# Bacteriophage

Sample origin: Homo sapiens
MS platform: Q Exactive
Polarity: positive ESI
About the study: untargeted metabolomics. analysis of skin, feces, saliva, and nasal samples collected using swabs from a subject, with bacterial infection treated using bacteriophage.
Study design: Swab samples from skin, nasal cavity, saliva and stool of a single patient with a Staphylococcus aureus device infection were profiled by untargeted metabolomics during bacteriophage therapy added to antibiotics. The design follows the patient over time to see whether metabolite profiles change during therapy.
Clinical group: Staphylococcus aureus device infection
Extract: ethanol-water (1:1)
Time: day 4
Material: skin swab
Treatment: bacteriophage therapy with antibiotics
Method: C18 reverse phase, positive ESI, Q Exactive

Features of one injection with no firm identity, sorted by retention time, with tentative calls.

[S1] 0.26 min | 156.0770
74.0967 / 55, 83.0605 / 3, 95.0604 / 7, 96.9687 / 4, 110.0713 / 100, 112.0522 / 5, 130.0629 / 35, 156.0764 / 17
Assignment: [M+H]+ of C6H9N3O2, probably histidine, NC(Cc1c[nH]cn1)C(=O)O. Likely class: Carboxylic acids and derivatives. (p = 0.88).
Peaks:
  m/z 95.0604 C5H7N2+ (CH3NO2 lost)
  m/z 110.0713 C5H8N3+ histidine immonium
  m/z 156.0764 C6H10N3O2+ (precursor)
Ranked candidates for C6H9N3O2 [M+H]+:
  histidine, NC(Cc1c[nH]cn1)C(=O)O (0.88)
  not listed (0.12)

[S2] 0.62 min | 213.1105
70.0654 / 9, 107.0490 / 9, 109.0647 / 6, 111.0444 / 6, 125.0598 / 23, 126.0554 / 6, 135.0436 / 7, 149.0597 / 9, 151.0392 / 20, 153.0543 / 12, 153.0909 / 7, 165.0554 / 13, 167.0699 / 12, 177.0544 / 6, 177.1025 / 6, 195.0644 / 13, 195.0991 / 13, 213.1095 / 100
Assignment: Precursor loses H2O to 195.0991. Low-mass fragments fit 125.0598 C7H9O2+, 111.0444 C6H7O2+, 109.0647 C7H9O+, 107.0490 C7H7O+, 70.0654 C4H8N+. Often a marker: 70.0654 (proline immonium); isomers are possible.

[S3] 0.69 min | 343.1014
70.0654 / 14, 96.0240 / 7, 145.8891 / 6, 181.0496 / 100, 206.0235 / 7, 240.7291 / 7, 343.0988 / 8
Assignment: Precursor loses C6H10O5 to 181.0496. Low-mass fragments fit 70.0654 C4H8N+.

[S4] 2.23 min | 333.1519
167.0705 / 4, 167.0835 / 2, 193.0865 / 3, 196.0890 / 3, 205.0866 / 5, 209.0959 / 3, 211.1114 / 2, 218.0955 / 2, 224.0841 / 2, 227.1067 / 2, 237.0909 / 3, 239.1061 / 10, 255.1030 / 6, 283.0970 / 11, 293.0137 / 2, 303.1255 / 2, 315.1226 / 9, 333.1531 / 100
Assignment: Likely calcium adduct ion: CaC13H29N2O3S+. (p = 0.52)

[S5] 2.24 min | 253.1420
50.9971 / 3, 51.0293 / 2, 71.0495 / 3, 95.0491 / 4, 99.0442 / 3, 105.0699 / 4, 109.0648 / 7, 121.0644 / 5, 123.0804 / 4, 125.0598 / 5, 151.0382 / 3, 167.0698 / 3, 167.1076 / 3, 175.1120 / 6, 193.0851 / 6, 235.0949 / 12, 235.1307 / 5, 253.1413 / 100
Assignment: Precursor loses H2O to 235.1307. Low-mass fragments fit 125.0598 C7H9O2+, 123.0804 C8H11O+, 109.0648 C7H9O+, 105.0699 C8H9+, 99.0442 C5H7O2+, 95.0491 C6H7O+, 71.0495 C4H7O+.

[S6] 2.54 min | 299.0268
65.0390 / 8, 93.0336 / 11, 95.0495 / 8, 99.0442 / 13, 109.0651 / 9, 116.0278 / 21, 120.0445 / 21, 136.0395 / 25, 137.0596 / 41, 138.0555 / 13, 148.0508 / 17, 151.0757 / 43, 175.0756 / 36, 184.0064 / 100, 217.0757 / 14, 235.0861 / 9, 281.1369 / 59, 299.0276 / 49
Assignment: Likely formula C10H10N4O3S2 ([M+H]+, ion C10H11N4O3S2+). Likely class: Benzene and substituted derivatives. (p = 0.83).
Peaks:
  m/z 65.0390 C5H5+
  m/z 93.0336 C6H5O+
  m/z 95.0495 C6H7O+
  m/z 99.0442 C5H7O2+
  m/z 109.0651 C7H9O+
  m/z 116.0278 C3H6N3S+
  m/z 120.0445 C7H6NO+
  m/z 136.0395 C7H6NO2+
  m/z 137.0596 C8H9O2+
  m/z 138.0555 C7H8NO2+
  m/z 148.0508 C7H6N3O+
  m/z 184.0064 C7H6NO3S+
  m/z 299.0276 C10H11N4O3S2+ (precursor)
Ranked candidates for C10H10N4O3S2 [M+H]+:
  Cc1nnc(NS(=O)(=O)c2ccc(NC=O)cc2)s1 (in silico) (0.11)
  4-[(5-methyl-1,3,4-thiadiazol-2-yl)sulfamoyl]benzamide, Cc1nnc(NS(=O)(=O)c2ccc(C(N)=O)cc2)s1 (0.07)
  not listed (0.82)

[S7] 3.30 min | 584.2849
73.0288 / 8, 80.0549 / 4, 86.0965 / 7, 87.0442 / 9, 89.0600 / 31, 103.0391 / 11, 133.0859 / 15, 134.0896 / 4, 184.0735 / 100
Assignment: Low-mass fragments fit 133.0859 C6H13O3+, 103.0391 C4H7O3+, 89.0600 C4H9O2+, 87.0442 C4H7O2+, 86.0965 C5H12N+, 73.0288 C3H5O2+. Often a marker: 133.0859 (polyethylene glycol unit), 89.0600 (polyethylene glycol unit); isomers are possible. Formula candidates: C32H42NO9+ (83% of fragment height).

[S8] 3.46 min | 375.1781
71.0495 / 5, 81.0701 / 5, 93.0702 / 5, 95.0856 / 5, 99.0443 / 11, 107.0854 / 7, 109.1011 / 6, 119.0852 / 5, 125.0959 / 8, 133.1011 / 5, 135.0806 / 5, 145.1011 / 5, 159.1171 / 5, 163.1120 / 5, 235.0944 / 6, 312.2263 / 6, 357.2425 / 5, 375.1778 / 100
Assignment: Low-mass fragments fit 163.1120 C11H15O+, 159.1171 C12H15+, 145.1011 C11H13+, 135.0806 C9H11O+, 133.1011 C10H13+, 125.0959 C8H13O+, 119.0852 C9H11+, 109.1011 C8H13+, 107.0854 C8H11+, 99.0443 C5H7O2+, 95.0856 C7H11+, 93.0702 C7H9+, 81.0701 C6H9+, 71.0495 C4H7O+. Formula candidates: C19H28NaO6+ (85% of fragment height).

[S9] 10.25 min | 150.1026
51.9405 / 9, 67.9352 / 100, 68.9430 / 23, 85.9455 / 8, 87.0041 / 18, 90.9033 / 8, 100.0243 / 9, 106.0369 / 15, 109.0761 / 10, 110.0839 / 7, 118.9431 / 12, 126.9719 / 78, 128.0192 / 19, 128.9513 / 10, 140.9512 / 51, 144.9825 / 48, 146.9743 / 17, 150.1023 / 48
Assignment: Ion formula probably C8H12N3+. May be an in-source fragment. Some main peaks are unassigned, so the spectrum may be mixed.
